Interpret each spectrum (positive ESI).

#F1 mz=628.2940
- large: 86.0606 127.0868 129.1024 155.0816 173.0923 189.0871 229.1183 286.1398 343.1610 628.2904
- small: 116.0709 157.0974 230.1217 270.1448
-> Ion formula probably C26H42N7O11+. This ion alone may not settle the call. Confidence 0.59. Elutes at 1.0 min.
Peak assignments: 86.0606 C4H8NO+ | 116.0709 C5H10NO2+ | 127.0868 C6H11N2O+ | 129.1024 C6H13N2O+ | 155.0816 C7H11N2O2+ | 157.0974 C7H13N2O2+ | 173.0923 C7H13N2O3+ | 189.0871 C7H13N2O4+ | 229.1183 C10H17N2O4+ | 270.1448 C12H20N3O4+ | 286.1398 C12H20N3O5+ | 628.2904 C26H42N7O11+ (precursor)

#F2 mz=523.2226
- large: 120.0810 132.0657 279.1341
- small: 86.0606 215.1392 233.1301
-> Small ions: 132.0657 C5H10NO3+, 120.0810 C8H10N+. Ranked ion formulas (unconfirmed): C18H36N4NaO12+ (score 0.21, explains 100%); C32H31N2O5+ (score 0.13, explains 94%). Elutes at 1.1 min.

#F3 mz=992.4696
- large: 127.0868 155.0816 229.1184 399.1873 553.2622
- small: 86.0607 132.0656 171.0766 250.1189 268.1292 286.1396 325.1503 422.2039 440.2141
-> Small ions: 171.0766 C7H11N2O3+, 155.0816 C7H11N2O2+, 132.0656 C5H10NO3+, 127.0868 C6H11N2O+, 86.0607 C4H8NO+. Elutes at 0.9 min.

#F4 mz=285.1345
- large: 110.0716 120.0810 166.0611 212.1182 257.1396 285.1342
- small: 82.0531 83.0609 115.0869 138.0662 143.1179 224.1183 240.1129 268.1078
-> [M+H]+ of C15H16N4O2; probably CYCLO(-HIS-PHE), O=C1NC(Cc2cnc[nH]2)C(=O)NC1Cc1ccccc1 or a near isomer. Class: Carboxylic acids and derivatives. Confidence 0.71. Elutes at 1.1 min.
Peak assignments: 83.0609 C4H7N2+ | 110.0716 C5H8N3+ | 115.0869 C5H11N2O+ | 120.0810 C8H10N+ | 166.0611 C7H8N3O2+ | 212.1182 C13H14N3+ (C2H3NO2 lost) | 240.1129 C14H14N3O+ (CH3NO lost) | 257.1396 C14H17N4O+ (CO lost) | 268.1078 C15H14N3O2+ (NH3 lost) | 285.1342 C15H17N4O2+ (precursor)
Candidates, with the chance of each: 0.71 CYCLO(-HIS-PHE), O=C1NC(Cc2cnc[nH]2)C(=O)NC1Cc1ccccc1 as [M+H]+ | 0.09 Phe-his, NC(Cc1ccccc1)C(=O)NC(Cc1cnc[nH]1)C(=O)O as [M+H-H2O]+ | 0.20 other

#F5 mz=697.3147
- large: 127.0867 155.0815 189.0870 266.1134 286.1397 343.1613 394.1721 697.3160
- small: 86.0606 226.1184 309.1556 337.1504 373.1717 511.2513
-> Ion formula probably C29H45N8O12+. Confidence 0.77. Elutes at 0.9 min.
Peak assignments: 86.0606 C4H8NO+ | 127.0867 C6H11N2O+ | 155.0815 C7H11N2O2+ | 189.0870 C7H13N2O4+ | 226.1184 C10H16N3O3+ | 266.1134 C12H16N3O4+ | 286.1397 C12H20N3O5+ | 697.3160 C29H45N8O12+ (precursor)

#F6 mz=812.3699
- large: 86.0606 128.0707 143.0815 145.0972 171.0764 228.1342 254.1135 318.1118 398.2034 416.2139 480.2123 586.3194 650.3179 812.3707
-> Losses from the precursor: C6H10O5 to 650.3179. Small ions: 171.0764 C7H11N2O3+, 145.0972 C6H13N2O2+, 143.0815 C6H11N2O2+, 128.0707 C6H10NO2+, 86.0606 C4H8NO+. Elutes at 0.8 min.

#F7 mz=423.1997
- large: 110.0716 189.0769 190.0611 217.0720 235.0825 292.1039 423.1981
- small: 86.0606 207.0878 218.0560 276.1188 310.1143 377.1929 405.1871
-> Ion formula probably C18H27N6O6+. Confidence 0.68. Elutes at 1.2 min.
Peak assignments: 86.0606 C4H8NO+ | 110.0716 C5H8N3+ | 190.0611 C9H8N3O2+ | 207.0878 C9H11N4O2+ | 218.0560 C10H8N3O3+ | 235.0825 C10H11N4O3+ | 276.1188 C10H18N3O6+ | 292.1039 C12H14N5O4+ | 310.1143 C12H16N5O5+ | 377.1929 C17H25N6O4+ (CH2O2 lost) | 405.1871 C18H25N6O5+ (H2O lost) | 423.1981 C18H27N6O6+ (precursor)

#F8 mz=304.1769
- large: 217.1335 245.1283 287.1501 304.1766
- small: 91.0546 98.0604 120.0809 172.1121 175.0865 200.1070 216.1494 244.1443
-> Tentatively N=C(N)NCCCC1NC(=O)C(Cc2ccccc2)NC1=O or a related isomer (C15H21N5O2, [M+H]+). Class: Carboxylic acids and derivatives. Confidence 0.58. Elutes at 1.1 min.
Peak assignments: 98.0604 C5H8NO+ | 120.0809 C8H10N+ | 200.1070 C13H14NO+ | 217.1335 C13H17N2O+ (C2H5N3O lost) | 244.1443 C14H18N3O+ (CH4N2O lost) | 245.1283 C14H17N2O2+ (CH5N3 lost) | 287.1501 C15H19N4O2+ (NH3 lost) | 304.1766 C15H22N5O2+ (precursor)
Candidates for C15H21N5O2 [M+H]+, with the chance of each: 0.58 N=C(N)NCCCC1NC(=O)C(Cc2ccccc2)NC1=O | 0.42 other

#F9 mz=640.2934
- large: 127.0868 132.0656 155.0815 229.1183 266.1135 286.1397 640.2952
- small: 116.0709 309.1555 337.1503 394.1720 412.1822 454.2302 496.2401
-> C27H42N7O11+; most likely C27H41N7O11 as [M+H]+. No structure assigned. Confidence 0.87. Elutes at 1.0 min.
Peak assignments: 116.0709 C5H10NO2+ | 127.0868 C6H11N2O+ | 132.0656 C5H10NO3+ | 155.0815 C7H11N2O2+ | 229.1183 C10H17N2O4+ | 266.1135 C12H16N3O4+ | 286.1397 C12H20N3O5+ | 496.2401 C22H34N5O8+ | 640.2952 C27H42N7O11+ (precursor)

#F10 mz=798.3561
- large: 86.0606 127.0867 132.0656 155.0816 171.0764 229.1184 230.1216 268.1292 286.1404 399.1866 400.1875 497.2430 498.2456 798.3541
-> Small ions: 171.0764 C7H11N2O3+, 155.0816 C7H11N2O2+, 132.0656 C5H10NO3+, 127.0867 C6H11N2O+, 86.0606 C4H8NO+. Elutes at 1.2 min.

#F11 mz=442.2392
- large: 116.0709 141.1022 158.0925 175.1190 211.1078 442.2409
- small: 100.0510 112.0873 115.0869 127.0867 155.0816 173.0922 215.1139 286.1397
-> Small ions: 173.0922 C7H13N2O3+, 158.0925 C6H12N3O2+, 155.0816 C7H11N2O2+, 127.0867 C6H11N2O+, 116.0709 C5H10NO2+, 115.0869 C5H11N2O+. Elutes at 1.2 min.

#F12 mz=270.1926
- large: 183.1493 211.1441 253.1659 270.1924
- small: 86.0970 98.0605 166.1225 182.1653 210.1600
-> Tentatively cyclo(L-Leu-Arg), CC(C)CC1NC(=O)C(CCCNC(=N)N)NC1=O or a related isomer (C12H23N5O2, [M+H]+). Class: Carboxylic acids and derivatives. Confidence 0.51. Elutes at 1.2 min.
Peak assignments: 98.0605 C5H8NO+ | 183.1493 C10H19N2O+ (C2H5N3O lost) | 210.1600 C11H20N3O+ (CH4N2O lost) | 211.1441 C11H19N2O2+ (CH5N3 lost) | 253.1659 C12H21N4O2+ (NH3 lost) | 270.1924 C12H24N5O2+ (precursor)
Candidates for C12H23N5O2 [M+H]+, with the chance of each: 0.36 cyclo(L-Leu-Arg), CC(C)CC1NC(=O)C(CCCNC(=N)N)NC1=O | 0.08 CCC(C)C1NC(=O)C(CCCNC(=N)N)NC1=O (in silico) | 0.56 other

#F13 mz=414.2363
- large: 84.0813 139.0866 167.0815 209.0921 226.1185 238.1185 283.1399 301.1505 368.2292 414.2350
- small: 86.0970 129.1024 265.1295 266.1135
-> Tentatively NCCCCC(NC(=O)C1CCCN1C(=O)CNC(=O)C1CC(O)CN1)C(=O)O or a related isomer (C18H31N5O6, [M+H]+). Class: Polypeptides. This scan alone may not settle the call. Confidence 0.58. Elutes at 1.1 min.
Peak assignments: 84.0813 C5H10N+ | 86.0970 C5H12N+ | 129.1024 C6H13N2O+ | 139.0866 C7H11N2O+ | 167.0815 C8H11N2O2+ | 209.0921 C10H13N2O3+ | 226.1185 C10H16N3O3+ | 238.1185 C11H16N3O3+ | 265.1295 C12H17N4O3+ | 266.1135 C12H16N3O4+ | 283.1399 C12H19N4O4+ | 301.1505 C12H21N4O5+ | 368.2292 C17H30N5O4+ (CH2O2 lost) | 414.2350 C18H32N5O6+ (precursor)
Candidates for C18H31N5O6 [M+H]+, with the chance of each: 0.58 NCCCCC(NC(=O)C1CCCN1C(=O)CNC(=O)C1CC(O)CN1)C(=O)O | 0.42 other

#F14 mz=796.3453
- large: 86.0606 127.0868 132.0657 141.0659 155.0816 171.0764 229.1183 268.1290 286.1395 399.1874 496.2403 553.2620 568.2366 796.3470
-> Small ions: 171.0764 C7H11N2O3+, 155.0816 C7H11N2O2+, 141.0659 C6H9N2O2+, 132.0657 C5H10NO3+, 127.0868 C6H11N2O+, 86.0606 C4H8NO+. Elutes at 1.1 min.

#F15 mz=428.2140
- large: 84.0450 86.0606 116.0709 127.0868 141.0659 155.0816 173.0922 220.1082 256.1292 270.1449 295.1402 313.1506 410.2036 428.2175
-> Losses from the precursor: H2O to 410.2036. Small ions: 173.0922 C7H13N2O3+, 155.0816 C7H11N2O2+, 141.0659 C6H9N2O2+, 127.0868 C6H11N2O+, 116.0709 C5H10NO2+, 86.0606 C4H8NO+, 84.0450 C4H6NO+. Ranked ion formulas (unconfirmed): C18H30N5O7+ (score 0.43, explains 100%). Elutes at 0.9 min.

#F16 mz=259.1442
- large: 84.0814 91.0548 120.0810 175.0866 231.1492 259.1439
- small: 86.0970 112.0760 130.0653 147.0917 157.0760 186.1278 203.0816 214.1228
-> C15H19N2O2+; most likely C15H18N2O2 as [M+H]+. No structure assigned. Class: Carboxylic acids and derivatives. Confidence 0.77. Elutes at 1.0 min.
Peak assignments: 84.0814 C5H10N+ | 86.0970 C5H12N+ | 91.0548 C7H7+ | 112.0760 C6H10NO+ | 120.0810 C8H10N+ | 130.0653 C9H8N+ | 147.0917 C9H11N2+ | 157.0760 C10H9N2+ | 175.0866 C10H11N2O+ (C5H8O lost) | 186.1278 C13H16N+ (C2H3NO2 lost) | 203.0816 C11H11N2O2+ (C4H8 lost) | 214.1228 C14H16NO+ (CH3NO lost) | 231.1492 C14H19N2O+ (CO lost) | 259.1439 C15H19N2O2+ (precursor)

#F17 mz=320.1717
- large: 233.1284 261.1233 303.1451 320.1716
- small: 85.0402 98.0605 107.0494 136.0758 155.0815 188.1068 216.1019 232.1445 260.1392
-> [M+H]+ of C15H21N5O3; probably N=C(N)NCCCC1NC(=O)C(Cc2ccc(O)cc2)NC1=O or a near isomer. Class: Carboxylic acids and derivatives. Confidence 0.72. Elutes at 0.8 min.
Peak assignments: 98.0605 C5H8NO+ | 136.0758 C8H10NO+ | 216.1019 C13H14NO2+ | 233.1284 C13H17N2O2+ (C2H5N3O lost) | 260.1392 C14H18N3O2+ (CH4N2O lost) | 261.1233 C14H17N2O3+ (CH5N3 lost) | 303.1451 C15H19N4O3+ (NH3 lost) | 320.1716 C15H22N5O3+ (precursor)
Candidates for C15H21N5O3 [M+H]+, with the chance of each: 0.72 N=C(N)NCCCC1NC(=O)C(Cc2ccc(O)cc2)NC1=O | 0.28 other

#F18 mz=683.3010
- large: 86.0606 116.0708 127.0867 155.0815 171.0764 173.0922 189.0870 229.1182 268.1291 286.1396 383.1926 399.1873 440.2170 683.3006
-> Small ions: 173.0922 C7H13N2O3+, 171.0764 C7H11N2O3+, 127.0867 C6H11N2O+, 116.0708 C5H10NO2+, 86.0606 C4H8NO+. Elutes at 1.1 min.

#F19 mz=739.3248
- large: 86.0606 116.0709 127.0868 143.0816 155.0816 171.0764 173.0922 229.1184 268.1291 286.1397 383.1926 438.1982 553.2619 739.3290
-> C31H47N8O13+; most likely C31H46N8O13 as [M+H]+. No structure assigned. Confidence 0.74. Elutes at 1.0 min.
Peak assignments: 86.0606 C4H8NO+ | 116.0709 C5H10NO2+ | 127.0868 C6H11N2O+ | 143.0816 C6H11N2O2+ | 155.0816 C7H11N2O2+ | 171.0764 C7H11N2O3+ | 173.0922 C7H13N2O3+ | 229.1184 C10H17N2O4+ | 268.1291 C12H18N3O4+ | 286.1397 C12H20N3O5+ | 739.3290 C31H47N8O13+ (precursor)

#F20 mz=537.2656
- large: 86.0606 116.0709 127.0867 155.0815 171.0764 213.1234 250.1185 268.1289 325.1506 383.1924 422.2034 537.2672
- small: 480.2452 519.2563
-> C24H37N6O8+; most likely C24H36N6O8 as [M+H]+. No structure assigned. Class: Carboxylic acids and derivatives. Confidence 1.00. Elutes at 1.1 min.
Peak assignments: 86.0606 C4H8NO+ | 116.0709 C5H10NO2+ | 127.0867 C6H11N2O+ | 155.0815 C7H11N2O2+ | 171.0764 C7H11N2O3+ | 213.1234 C10H17N2O3+ | 250.1185 C12H16N3O3+ | 268.1289 C12H18N3O4+ | 325.1506 C14H21N4O5+ | 383.1924 C17H27N4O6+ | 422.2034 C19H28N5O6+ | 480.2452 C22H34N5O7+ (C2H3NO lost) | 537.2672 C24H37N6O8+ (precursor)
Candidates for C24H36N6O8 [M+H]+, with the chance of each: 0.30 NCC(=O)N1CCCC1C(=O)N1CC(O)CC1C(=O)NCC(=O)N1CCCC1C(=O)N1CC(O)CC1C=O | 0.70 other

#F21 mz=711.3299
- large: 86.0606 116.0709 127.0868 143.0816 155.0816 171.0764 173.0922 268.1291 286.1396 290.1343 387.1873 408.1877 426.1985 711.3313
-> Ion formula probably C30H47N8O12+. Confidence 0.51. Elutes at 1.1 min.
Peak assignments: 86.0606 C4H8NO+ | 116.0709 C5H10NO2+ | 127.0868 C6H11N2O+ | 143.0816 C6H11N2O2+ | 155.0816 C7H11N2O2+ | 171.0764 C7H11N2O3+ | 173.0922 C7H13N2O3+ | 268.1291 C12H18N3O4+ | 286.1396 C12H20N3O5+ | 290.1343 C11H20N3O6+ | 711.3313 C30H47N8O12+ (precursor)
Candidates for C30H46N8O12 [M+H]+, with the chance of each: 0.10 CC(O)C(NC(=O)CNC(=O)C1CC(O)CN1C(=O)C1CCCN1C(=O)CN)C(=O)N1CC(O)CC1C(=O)NCC(=O)N1CCCC1C(=O)O (in silico) | 0.90 other

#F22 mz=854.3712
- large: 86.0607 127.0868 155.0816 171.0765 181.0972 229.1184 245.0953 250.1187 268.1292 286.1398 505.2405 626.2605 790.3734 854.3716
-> Tentatively CSCCC(NC(=O)C1CC(O)CN1C(=O)CNC(=O)C1CCCN1C(=O)C1CC(O)CN1)C(=O)NCC(=O)N1CC(O)CC1C(=O)N1CCCC1C(=O)NCC(=O)O or a related isomer (C36H55N9O13S, [M+H]+). Confidence 0.51. Elutes at 1.1 min.
Peak assignments: 86.0607 C4H8NO+ | 127.0868 C6H11N2O+ | 155.0816 C7H11N2O2+ | 171.0765 C7H11N2O3+ | 854.3716 C36H56N9O13S+ (precursor)

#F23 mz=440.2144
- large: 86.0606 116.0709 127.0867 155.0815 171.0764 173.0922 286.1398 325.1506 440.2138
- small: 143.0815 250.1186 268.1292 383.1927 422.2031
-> [M+H]+ of C19H29N5O7; probably NCC(=O)N1CCCC1C(=O)N1CC(O)CC1C(=O)NCC(=O)N1CCCC1C(=O)O or a near isomer. Confidence 0.72. Elutes at 1.0 min.
Peak assignments: 86.0606 C4H8NO+ | 116.0709 C5H10NO2+ | 127.0867 C6H11N2O+ | 143.0815 C6H11N2O2+ | 155.0815 C7H11N2O2+ | 171.0764 C7H11N2O3+ | 173.0922 C7H13N2O3+ | 250.1186 C12H16N3O3+ | 268.1292 C12H18N3O4+ | 286.1398 C12H20N3O5+ | 325.1506 C14H21N4O5+ | 383.1927 C17H27N4O6+ (C2H3NO lost) | 440.2138 C19H30N5O7+ (precursor)
Candidates for C19H29N5O7 [M+H]+, with the chance of each: 0.72 NCC(=O)N1CCCC1C(=O)N1CC(O)CC1C(=O)NCC(=O)N1CCCC1C(=O)O | 0.28 other

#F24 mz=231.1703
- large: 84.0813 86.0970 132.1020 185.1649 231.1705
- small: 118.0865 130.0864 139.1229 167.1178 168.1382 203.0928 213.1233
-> C11H23N2O3+; most likely C11H22N2O3 as [M+H]+. No structure assigned. Class: Carboxylic acids and derivatives. Confidence 0.97. Elutes at 1.2 min.
Peak assignments: 84.0813 C5H10N+ | 86.0970 C5H12N+ | 132.1020 C6H14NO2+ (C5H9NO lost) | 139.1229 C8H15N2+ (C3H8O3 lost) | 167.1178 C9H15N2O+ (C2H8O2 lost) | 168.1382 C10H18NO+ (CH5NO2 lost) | 185.1649 C10H21N2O+ (CH2O2 lost) | 231.1705 C11H23N2O3+ (precursor)
Candidates for C11H22N2O3 [M+H]+, with the chance of each: 0.25 Valylleucine, CC(C)CC(NC(=O)C(N)C(C)C)C(=O)O | 0.11 ValylIsoleucine, CCC(C)C(NC(=O)C(N)C(C)C)C(=O)O | 0.04 Leucylvaline, CC(C)CC(N)C(=O)NC(C(=O)O)C(C)C | 0.60 other

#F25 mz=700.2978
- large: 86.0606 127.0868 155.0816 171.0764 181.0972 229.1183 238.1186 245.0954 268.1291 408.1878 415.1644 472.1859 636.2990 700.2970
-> Small ions: 171.0764 C7H11N2O3+, 155.0816 C7H11N2O2+, 127.0868 C6H11N2O+, 86.0606 C4H8NO+. Elutes at 1.0 min.

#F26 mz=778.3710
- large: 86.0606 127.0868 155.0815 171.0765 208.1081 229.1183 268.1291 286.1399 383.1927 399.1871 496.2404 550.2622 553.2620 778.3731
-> C34H52N9O12+; most likely C34H51N9O12 as [M+H]+. No structure assigned. Confidence 0.73. Elutes at 1.2 min.
Peak assignments: 86.0606 C4H8NO+ | 127.0868 C6H11N2O+ | 155.0815 C7H11N2O2+ | 171.0765 C7H11N2O3+ | 208.1081 C10H14N3O2+ | 229.1183 C10H17N2O4+ | 268.1291 C12H18N3O4+ | 778.3731 C34H52N9O12+ (precursor)

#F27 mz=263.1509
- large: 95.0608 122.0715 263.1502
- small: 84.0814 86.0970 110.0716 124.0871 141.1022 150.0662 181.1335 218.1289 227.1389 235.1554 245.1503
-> Losses from the precursor: CO to 235.1554, CH3NO to 218.1289. Ranked ion formulas (unconfirmed): C13H19N4O2+ (score 0.60, explains 90%). If C13H19N4O2+: peaks explained: 235.1554 C12H19N4O+, 218.1289 C12H16N3O+, 181.1335 C10H17N2O+, 150.0662 C7H8N3O+, 141.1022 C7H13N2O+, 124.0871 C6H10N3+, 122.0715 C6H8N3+, 110.0716 C5H8N3+, 95.0608 C5H7N2+, 86.0970 C5H12N+, 84.0814 C5H10N+. Elutes at 1.1 min.

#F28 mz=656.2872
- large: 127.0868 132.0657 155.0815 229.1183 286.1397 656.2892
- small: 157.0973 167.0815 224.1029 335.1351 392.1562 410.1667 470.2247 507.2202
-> C27H42N7O12+; most likely C27H41N7O12 as [M+H]+. No structure assigned. Confidence 0.79. Elutes at 1.0 min.
Peak assignments: 127.0868 C6H11N2O+ | 132.0657 C5H10NO3+ | 155.0815 C7H11N2O2+ | 157.0973 C7H13N2O2+ | 167.0815 C8H11N2O2+ | 224.1029 C10H14N3O3+ | 229.1183 C10H17N2O4+ | 286.1397 C12H20N3O5+ | 656.2892 C27H42N7O12+ (precursor)
Candidates for C27H41N7O12 [M+H]+, with the chance of each: 0.11 NC(CCC(=O)O)C(=O)NCC(=O)N1CCCC1C(=O)NC(CO)C(=O)NCC(=O)N1CCCC1C(=O)N1CC(O)CC1C(=O)O (in silico) | 0.89 other

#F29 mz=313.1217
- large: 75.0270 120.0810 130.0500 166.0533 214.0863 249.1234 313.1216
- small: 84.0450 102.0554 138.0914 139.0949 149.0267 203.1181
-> Tentatively CS(=O)CCC(NC(=O)C(N)Cc1ccccc1)C(=O)O or a related isomer (C14H20N2O4S, [M+H]+). Class: Carboxylic acids and derivatives. Confidence 0.68. Elutes at 1.2 min.
Peak assignments: 75.0270 C3H7S+ | 84.0450 C4H6NO+ | 120.0810 C8H10N+ | 130.0500 C5H8NO3+ | 138.0914 C8H12NO+ | 149.0267 C5H9O3S+ | 166.0533 C5H12NO3S+ | 214.0863 C13H12NO2+ (CH9NO2S lost) | 249.1234 C13H17N2O3+ (CH4OS lost) | 313.1216 C14H21N2O4S+ (precursor)
Candidates for C14H20N2O4S [M+H]+, with the chance of each: 0.68 CS(=O)CCC(NC(=O)C(N)Cc1ccccc1)C(=O)O | 0.32 other

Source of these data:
Source: Alteromonas
Mass spectrometer: Q Exactive
Extract: PPL SPE, not acidified
Medium: iron-supplemented medium
Genotype: wild type
Method: native ESI with post-column iron addition
Data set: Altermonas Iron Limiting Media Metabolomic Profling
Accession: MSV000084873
